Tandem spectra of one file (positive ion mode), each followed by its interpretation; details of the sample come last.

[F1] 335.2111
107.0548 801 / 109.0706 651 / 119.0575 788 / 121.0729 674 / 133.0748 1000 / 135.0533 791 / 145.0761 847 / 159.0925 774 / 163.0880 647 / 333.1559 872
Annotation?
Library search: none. Formula: undetermined. By mass alone: 145.0761 C9H9N2+. It comes off at 32 s.

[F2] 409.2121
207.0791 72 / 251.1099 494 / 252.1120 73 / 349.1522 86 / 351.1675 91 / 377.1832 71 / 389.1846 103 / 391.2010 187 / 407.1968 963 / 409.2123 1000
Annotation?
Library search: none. Tentative formulas, best first: C16H33N4O6S+, score 0.08. Precursor loses H2O to 391.2010. It comes off at 30 s.

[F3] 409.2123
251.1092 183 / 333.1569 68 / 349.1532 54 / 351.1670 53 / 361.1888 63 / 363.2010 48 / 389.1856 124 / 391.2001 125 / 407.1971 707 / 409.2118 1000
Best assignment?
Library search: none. Tentative formulas, best first: C16H33N4O6S+, score 0.09. Precursor loses H2O to 391.2001. It comes off at 26 s.

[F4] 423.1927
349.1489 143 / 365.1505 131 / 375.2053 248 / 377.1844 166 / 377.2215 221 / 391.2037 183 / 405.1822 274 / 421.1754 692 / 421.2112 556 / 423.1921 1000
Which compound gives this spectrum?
Best ion formula, uncertain: C24H27N2O5+. It comes off at 32 s.

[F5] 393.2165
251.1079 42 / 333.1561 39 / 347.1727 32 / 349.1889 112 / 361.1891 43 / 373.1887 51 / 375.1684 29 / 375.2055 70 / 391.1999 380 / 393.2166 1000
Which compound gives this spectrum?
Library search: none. Formula: undetermined. Precursor loses H2O to 375.2055, CH4O to 361.1891. It comes off at 35 s.

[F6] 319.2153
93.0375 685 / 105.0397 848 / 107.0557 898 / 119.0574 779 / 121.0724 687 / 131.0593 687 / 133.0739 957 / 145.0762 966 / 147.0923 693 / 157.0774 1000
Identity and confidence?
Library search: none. Formula: undetermined. By mass alone: 145.0762 C9H9N2+. It comes off at 26 s.

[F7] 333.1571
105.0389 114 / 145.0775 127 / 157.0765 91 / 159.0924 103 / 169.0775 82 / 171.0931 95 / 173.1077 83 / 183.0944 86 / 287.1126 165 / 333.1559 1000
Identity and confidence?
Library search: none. Formula: undetermined. By mass alone: 173.1077 C11H13N2+. It comes off at 47 s.

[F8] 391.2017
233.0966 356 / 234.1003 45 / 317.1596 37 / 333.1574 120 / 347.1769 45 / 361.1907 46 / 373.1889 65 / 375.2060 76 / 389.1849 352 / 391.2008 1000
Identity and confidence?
Best ion formula, uncertain: C24H27N2O3+. This scan alone may not settle the call. It comes off at 46 s.

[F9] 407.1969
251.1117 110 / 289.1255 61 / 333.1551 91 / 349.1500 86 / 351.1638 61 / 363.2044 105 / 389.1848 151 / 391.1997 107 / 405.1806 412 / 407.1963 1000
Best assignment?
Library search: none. Formula: undetermined. Precursor loses H2O to 389.1848. It comes off at 35 s.

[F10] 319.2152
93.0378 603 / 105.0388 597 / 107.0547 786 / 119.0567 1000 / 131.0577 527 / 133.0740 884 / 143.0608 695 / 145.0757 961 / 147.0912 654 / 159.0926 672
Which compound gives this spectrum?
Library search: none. Formula: undetermined. By mass alone: 145.0757 C9H9N2+, 143.0608 C9H7N2+. It comes off at 27 s.

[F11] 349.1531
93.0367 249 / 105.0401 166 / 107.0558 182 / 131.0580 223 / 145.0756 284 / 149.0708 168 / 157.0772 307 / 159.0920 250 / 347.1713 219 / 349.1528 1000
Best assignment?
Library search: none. Formula: undetermined. By mass alone: 145.0756 C9H9N2+. It comes off at 34 s.

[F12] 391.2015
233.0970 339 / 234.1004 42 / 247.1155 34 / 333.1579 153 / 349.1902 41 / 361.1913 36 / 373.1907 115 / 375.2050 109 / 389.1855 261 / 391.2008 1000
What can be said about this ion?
Best ion formula, uncertain: C24H27N2O3+. This scan alone may not settle the call. It comes off at 45 s.

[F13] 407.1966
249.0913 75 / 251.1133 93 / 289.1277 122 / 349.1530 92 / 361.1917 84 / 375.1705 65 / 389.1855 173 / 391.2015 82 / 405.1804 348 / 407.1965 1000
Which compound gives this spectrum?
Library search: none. Tentative formulas, best first: C16H31N4O6S+, score 0.29. Precursor loses H2O to 389.1855, CH4O to 375.1705. It comes off at 39 s.

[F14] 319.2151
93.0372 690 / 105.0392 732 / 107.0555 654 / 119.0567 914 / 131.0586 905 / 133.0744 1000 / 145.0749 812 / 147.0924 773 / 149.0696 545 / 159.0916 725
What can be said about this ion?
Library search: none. Formula: undetermined. It comes off at 29 s.

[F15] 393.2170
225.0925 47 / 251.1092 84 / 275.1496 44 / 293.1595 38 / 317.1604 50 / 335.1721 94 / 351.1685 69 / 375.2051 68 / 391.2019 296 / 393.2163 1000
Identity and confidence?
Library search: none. Formula: undetermined. Precursor loses H2O to 375.2051, C3H6 to 351.1685. It comes off at 24 s.

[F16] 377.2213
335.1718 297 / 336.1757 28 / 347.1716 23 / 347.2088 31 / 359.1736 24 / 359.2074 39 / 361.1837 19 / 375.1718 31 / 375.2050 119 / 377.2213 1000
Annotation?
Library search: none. Tentative formulas, best first: C17H34N2O5P+, score 0.25. It comes off at 24 s.

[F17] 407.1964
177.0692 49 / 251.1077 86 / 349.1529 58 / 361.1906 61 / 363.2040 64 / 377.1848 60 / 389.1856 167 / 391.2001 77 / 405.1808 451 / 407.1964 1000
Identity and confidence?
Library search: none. Tentative formulas, best first: C16H31N4O6S+, score 0.11. Precursor loses H2O to 389.1856, CH2O to 377.1848, CH2O2 to 361.1906. It comes off at 38 s.

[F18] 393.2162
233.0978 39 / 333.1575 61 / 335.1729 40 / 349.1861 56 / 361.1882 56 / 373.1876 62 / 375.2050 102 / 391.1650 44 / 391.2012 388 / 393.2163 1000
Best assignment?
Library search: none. Formula: undetermined. Precursor loses H2O to 375.2050, CH4O to 361.1882. It comes off at 37 s.

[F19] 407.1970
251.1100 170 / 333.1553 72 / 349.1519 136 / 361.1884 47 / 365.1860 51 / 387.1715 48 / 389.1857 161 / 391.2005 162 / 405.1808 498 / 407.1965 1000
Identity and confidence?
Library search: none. Formula: undetermined. Precursor loses H2O to 389.1857, C2H2O to 365.1860. It comes off at 28 s.

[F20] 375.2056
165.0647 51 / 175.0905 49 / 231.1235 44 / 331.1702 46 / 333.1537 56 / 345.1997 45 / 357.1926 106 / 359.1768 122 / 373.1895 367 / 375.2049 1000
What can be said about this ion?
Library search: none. Formula: undetermined. It comes off at 44 s.

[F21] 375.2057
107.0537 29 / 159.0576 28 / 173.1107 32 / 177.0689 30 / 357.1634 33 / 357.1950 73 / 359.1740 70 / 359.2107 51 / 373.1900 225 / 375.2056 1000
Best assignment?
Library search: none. Formula: undetermined. Precursor loses H2O to 357.1950. It comes off at 50 s.

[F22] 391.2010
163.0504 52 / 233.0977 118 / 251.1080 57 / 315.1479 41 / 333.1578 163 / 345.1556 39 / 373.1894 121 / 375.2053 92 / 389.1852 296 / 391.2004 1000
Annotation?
Best ion formula, uncertain: C24H27N2O3+. This scan alone may not settle the call. It comes off at 50 s.

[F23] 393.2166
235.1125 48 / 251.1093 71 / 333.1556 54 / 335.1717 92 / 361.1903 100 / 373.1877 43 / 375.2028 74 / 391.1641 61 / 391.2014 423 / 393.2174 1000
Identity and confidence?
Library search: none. Tentative formulas, best first: C24H29N2O3+, score 0.46. Precursor loses CH4O to 361.1903. It comes off at 25 s.

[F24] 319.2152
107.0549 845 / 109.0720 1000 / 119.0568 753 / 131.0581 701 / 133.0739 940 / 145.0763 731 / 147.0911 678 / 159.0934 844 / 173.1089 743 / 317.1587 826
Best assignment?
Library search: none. Formula: undetermined. By mass alone: 145.0763 C9H9N2+. It comes off at 37 s.

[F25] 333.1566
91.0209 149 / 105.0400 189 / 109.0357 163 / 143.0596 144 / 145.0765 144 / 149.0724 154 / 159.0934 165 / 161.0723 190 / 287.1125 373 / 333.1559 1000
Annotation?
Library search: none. Formula: undetermined. By mass alone: 145.0765 C9H9N2+. It comes off at 51 s.

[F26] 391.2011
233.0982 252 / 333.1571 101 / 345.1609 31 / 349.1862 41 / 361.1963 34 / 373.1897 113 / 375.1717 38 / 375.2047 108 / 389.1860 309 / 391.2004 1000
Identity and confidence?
Best ion formula, uncertain: C24H27N2O3+. This scan alone may not settle the call. It comes off at 48 s.

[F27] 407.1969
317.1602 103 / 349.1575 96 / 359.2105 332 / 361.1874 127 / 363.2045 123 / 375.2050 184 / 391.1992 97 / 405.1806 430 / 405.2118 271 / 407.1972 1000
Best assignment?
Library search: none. Formula: undetermined. It comes off at 51 s.

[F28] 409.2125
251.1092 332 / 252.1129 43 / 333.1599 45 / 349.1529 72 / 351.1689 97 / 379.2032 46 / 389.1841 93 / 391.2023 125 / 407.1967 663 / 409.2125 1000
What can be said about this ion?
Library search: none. Tentative formulas, best first: C16H33N4O6S+, score 0.31. Precursor loses H2O to 391.2023. It comes off at 24 s.

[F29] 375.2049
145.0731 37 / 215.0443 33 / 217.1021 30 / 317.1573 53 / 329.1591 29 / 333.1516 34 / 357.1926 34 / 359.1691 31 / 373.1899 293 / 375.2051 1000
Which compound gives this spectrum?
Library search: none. Tentative formulas, best first: C17H32N2O5P+, score 0.08. Precursor loses H2O to 357.1926. It comes off at 58 s.

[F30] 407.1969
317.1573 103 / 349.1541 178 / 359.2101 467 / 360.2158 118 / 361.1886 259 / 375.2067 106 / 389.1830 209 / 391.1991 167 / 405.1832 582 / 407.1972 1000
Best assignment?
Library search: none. Formula: undetermined. It comes off at 49 s.

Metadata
Acquired on: maXis
Run details: run type: standard; method: C18 reverse phase, ESI positive, maXis; extract: dichloromethane-methanol (1:1)
Data set: Sarcophyton coral samples from Palau
Accession: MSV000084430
